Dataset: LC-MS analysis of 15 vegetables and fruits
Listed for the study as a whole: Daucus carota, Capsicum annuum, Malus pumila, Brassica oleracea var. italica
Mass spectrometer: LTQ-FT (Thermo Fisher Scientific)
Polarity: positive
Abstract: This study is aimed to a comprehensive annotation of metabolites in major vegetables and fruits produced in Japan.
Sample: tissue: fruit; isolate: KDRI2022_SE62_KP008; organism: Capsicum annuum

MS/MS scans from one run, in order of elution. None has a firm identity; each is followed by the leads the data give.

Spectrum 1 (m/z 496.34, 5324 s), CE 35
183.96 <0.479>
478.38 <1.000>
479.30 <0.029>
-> Tentative composition C24H51NO7P+. The call may need more than this one scan.

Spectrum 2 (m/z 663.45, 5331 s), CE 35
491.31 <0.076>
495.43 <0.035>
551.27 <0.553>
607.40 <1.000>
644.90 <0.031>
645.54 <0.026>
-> Tentative composition C42H64O4P+. The call may need more than this one scan.

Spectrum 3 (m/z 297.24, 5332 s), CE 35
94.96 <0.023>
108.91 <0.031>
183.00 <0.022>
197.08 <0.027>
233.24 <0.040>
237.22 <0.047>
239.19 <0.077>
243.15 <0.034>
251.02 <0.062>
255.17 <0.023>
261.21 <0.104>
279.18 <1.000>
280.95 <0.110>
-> Tentative composition C18H33O3+. The call may need more than this one scan.

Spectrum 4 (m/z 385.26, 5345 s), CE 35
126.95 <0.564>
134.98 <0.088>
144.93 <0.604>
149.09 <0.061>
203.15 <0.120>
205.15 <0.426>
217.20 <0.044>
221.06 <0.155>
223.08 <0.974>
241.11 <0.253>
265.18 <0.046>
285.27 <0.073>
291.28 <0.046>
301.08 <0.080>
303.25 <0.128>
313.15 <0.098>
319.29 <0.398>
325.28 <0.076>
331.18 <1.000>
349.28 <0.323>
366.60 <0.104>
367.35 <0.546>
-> Tentative composition C21H37O6+. The call may need more than this one scan.

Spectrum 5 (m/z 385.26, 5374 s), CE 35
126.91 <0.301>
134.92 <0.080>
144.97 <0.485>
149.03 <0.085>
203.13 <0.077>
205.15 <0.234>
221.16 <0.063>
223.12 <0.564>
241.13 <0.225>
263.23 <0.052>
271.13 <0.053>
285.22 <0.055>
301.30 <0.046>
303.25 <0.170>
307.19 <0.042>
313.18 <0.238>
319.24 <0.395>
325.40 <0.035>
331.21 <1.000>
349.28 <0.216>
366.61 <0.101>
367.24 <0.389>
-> Tentative composition C21H37O6+. The call may need more than this one scan.

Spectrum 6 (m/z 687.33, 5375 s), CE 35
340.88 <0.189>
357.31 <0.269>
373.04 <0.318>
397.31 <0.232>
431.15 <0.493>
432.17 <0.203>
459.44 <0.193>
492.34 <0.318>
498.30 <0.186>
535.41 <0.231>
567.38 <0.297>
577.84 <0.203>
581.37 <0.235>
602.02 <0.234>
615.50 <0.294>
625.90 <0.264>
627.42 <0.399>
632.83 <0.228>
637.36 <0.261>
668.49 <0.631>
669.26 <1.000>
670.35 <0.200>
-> Tentative composition C35H52NaO12+. The call may need more than this one scan.

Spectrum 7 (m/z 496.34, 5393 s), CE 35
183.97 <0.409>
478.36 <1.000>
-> Tentative composition C24H51NO7P+. The call may need more than this one scan.

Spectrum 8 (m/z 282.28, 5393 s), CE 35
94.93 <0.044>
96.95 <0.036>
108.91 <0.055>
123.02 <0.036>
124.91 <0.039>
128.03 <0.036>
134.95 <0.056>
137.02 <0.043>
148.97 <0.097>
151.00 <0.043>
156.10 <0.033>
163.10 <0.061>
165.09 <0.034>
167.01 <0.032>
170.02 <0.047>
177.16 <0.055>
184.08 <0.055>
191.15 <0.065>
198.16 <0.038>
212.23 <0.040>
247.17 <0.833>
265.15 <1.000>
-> Tentative composition C18H36NO+. The call may need more than this one scan.

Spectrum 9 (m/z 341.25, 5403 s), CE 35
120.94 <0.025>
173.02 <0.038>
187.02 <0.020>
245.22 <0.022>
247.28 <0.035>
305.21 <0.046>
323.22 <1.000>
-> Tentative composition C23H33O2+. The call may need more than this one scan.

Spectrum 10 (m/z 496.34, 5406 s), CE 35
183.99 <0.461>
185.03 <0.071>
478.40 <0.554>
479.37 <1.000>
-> Tentative composition C24H51NO7P+. The call may need more than this one scan.

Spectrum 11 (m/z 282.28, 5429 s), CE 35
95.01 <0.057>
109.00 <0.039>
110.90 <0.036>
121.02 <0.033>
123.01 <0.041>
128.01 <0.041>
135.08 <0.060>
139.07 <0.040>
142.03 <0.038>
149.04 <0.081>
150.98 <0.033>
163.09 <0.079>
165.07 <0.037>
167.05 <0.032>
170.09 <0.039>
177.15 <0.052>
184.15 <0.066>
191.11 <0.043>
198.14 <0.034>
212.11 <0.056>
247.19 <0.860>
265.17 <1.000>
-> Tentative composition C18H36NO+. The call may need more than this one scan.

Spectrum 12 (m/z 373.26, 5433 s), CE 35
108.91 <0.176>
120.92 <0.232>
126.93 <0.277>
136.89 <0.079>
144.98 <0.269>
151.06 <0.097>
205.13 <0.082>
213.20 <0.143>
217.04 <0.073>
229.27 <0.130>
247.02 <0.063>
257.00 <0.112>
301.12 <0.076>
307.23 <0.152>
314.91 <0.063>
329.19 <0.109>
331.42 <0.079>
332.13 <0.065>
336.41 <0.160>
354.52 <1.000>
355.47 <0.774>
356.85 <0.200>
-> Tentative composition C20H37O6+. The call may need more than this one scan.

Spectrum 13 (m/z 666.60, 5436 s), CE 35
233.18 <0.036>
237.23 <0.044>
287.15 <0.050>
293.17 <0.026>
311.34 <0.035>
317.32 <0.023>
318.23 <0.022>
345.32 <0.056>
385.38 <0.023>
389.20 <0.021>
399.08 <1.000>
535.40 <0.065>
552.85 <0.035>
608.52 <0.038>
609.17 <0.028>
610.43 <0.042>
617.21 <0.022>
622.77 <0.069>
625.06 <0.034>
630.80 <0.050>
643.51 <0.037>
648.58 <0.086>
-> Tentative composition C41H80NO5+. The call may need more than this one scan. The spectrum may be mixed.

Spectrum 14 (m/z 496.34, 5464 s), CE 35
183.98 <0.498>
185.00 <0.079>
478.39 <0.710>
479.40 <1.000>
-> Tentative composition C24H51NO7P+. The call may need more than this one scan.

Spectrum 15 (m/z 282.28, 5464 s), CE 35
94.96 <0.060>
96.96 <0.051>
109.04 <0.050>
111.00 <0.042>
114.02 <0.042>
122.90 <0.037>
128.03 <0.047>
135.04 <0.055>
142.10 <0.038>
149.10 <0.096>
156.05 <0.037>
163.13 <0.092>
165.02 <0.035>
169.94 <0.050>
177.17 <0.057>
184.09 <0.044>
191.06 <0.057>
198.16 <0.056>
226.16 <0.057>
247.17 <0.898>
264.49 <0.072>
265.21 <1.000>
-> Tentative composition C18H36NO+. The call may need more than this one scan.
